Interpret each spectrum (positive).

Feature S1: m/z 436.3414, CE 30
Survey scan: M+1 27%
57.070 10 C4H9+
71.085 16 C5H11+
92.006 2
92.012 2
149.023 100 C8H5O3+
167.033 15 C8H7O4+
-> Ion C26H46NO4+, likely [M+NH4]+ of C26H42O4; structure open. Class: Benzene and substituted derivatives. (p = 0.93). Elutes at 23.3 min.
Ranked candidates for C26H42O4 [M+NH4]+: Dinonyl phthalate, CCCCCCCCCOC(=O)c1ccccc1C(=O)OCCCCCCCCC, p=11%; Octyl decyl phthalate, CCCCCCCCCCOC(=O)c1ccccc1C(=O)OCCCCCCCC, p=5%; 1-O-heptyl 2-O-undecyl benzene-1,2-dicarboxylate, CCCCCCCCCCCOC(=O)c1ccccc1C(=O)OCCCCCCC, p=4%; bis(2-ethylheptyl) benzene-1,2-dicarboxylate, CCCCCC(CC)COC(=O)c1ccccc1C(=O)OCC(CC)CCCCC, p=3%; other, p=77%

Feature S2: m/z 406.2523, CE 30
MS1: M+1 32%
92.006 1
92.012 2
119.085 3 C9H11+
196.111 2 C14H14N+
250.736 1
255.299 1
406.252 100 C30H32N+ (precursor)
-> Tentatively diAMS, CC(C)(c1ccccc1)c1ccc(Nc2ccc(C(C)(C)c3ccccc3)cc2)cc1 (C30H31N, [M+H]+). A better scan would help confirm this. (p = 0.61). Elutes at 23.3 min.
Ranked candidates for C30H31N [M+H]+: diAMS, CC(C)(c1ccccc1)c1ccc(Nc2ccc(C(C)(C)c3ccccc3)cc2)cc1, p=61%; 3-methyl-N,N-bis(4-methylphenyl)-4-(3-phenylpropyl)aniline, Cc1ccc(N(c2ccc(C)cc2)c2ccc(CCCc3ccccc3)c(C)c2)cc1, p=7%; CC(C)(c1ccccc1)c1ccc(Nc2cccc(C(C)(C)c3ccccc3)c2)cc1, p=4%; other, p=28%

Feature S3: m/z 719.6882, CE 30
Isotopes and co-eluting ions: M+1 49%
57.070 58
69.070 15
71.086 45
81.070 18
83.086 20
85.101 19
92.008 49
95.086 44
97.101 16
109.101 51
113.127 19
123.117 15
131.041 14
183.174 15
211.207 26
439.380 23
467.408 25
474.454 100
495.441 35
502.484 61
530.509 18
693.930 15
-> By mass alone: 109.101 C8H13+, 97.101 C7H13+, 95.086 C7H11+, 85.101 C6H13+, 83.086 C6H11+, 81.070 C6H9+, 71.086 C5H11+, 69.070 C5H9+, 57.070 C4H9+. No confident formula. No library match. Elutes at 23.3 min.

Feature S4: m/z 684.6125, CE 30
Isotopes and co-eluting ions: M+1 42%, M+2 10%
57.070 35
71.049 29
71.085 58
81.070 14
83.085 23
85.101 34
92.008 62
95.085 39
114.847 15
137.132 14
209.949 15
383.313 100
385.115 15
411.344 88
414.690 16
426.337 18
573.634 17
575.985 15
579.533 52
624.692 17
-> Composition C41H82NO6+; not identified further. Elutes at 23.4 min.

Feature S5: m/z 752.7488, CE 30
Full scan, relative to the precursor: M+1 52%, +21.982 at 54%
57.070 22 C4H9+
67.054 24 C5H7+
69.070 19 C5H9+
81.070 42 C6H9+
83.085 32 C6H11+
84.088 15
85.095 11
92.007 25
92.013 16
95.085 31 C7H11+
97.101 13 C7H13+
109.101 21 C8H13+
121.101 30 C9H13+
135.117 15 C10H15+
144.176 11
237.221 16 C16H29O+
453.466 18 C30H61O2+
472.436 100 C28H58NO4+
474.453 18
481.495 69 C32H65O2+
556.534 70
584.562 17 C36H74NO4+
-> Ion formula probably C48H98NO4+. (p = 0.51). Elutes at 23.3 min.

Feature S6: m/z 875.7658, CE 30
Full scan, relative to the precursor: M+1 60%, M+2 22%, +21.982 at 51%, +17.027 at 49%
67.054 63 C5H7+
71.085 23 C5H11+
81.070 43 C6H9+
92.009 100
93.070 27 C7H9+
95.085 30 C7H11+
107.085 27 C8H11+
109.101 81 C8H13+
155.003 28
397.705 27
502.830 28
556.532 55
770.869 28
-> A weak lead: HexCer 44:0;O3, C50H99NO9, [M+NH4]+. (p = 0.60). Elutes at 23.3 min.

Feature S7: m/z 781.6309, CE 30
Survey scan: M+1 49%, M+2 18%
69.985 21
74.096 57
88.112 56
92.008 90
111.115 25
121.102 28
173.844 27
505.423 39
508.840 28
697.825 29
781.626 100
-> Composition C48H86NaO6+; not identified further. A better scan would help confirm this. Elutes at 23.3 min.

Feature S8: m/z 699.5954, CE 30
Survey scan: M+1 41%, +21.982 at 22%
57.070 36 C4H9+
69.070 8 C5H9+
71.085 34 C5H11+
73.029 17 C3H5O2+
85.101 35 C6H13+
97.101 14 C7H13+
99.116 6 C7H15+
105.000 100 C3H5O2S+
317.356 6
345.747 6
458.282 6
693.444 7
-> Ion C42H83O5S+, likely [M+H]+ of C42H82O5S; structure open. Class: Carboxylic acids and derivatives. (p = 0.87). Elutes at 23.3 min.
Ranked candidates for C42H82O5S [M+H]+: octadecyl 3-(3-octadecoxy-3-oxopropyl)sulfinylpropanoate, CCCCCCCCCCCCCCCCCCOC(=O)CCS(=O)CCC(=O)OCCCCCCCCCCCCCCCCCC, p=30%; CC(C)CCCCCCCCCCCCCCCOC(=O)CC[S+]([O-])CCC(=O)OCCCCCCCCCCCCCCCC(C)C (in silico), p=3%; other, p=67%

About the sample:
Sample origin: Mus musculus
Mass spectrometer: Thermo Q Exactive Orbitrap
Preparation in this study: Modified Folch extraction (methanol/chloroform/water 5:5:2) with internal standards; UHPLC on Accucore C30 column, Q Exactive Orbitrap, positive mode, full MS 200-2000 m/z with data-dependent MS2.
Sample: strain: 3T3-L1; treatment: iso-FA 16:0[D7] tracer; material: differentiated adipocytes (cultured cells); genotype: Bckdha knockout; dose: 100 uM; cobalamin: 500 nM; time: 96 h
Data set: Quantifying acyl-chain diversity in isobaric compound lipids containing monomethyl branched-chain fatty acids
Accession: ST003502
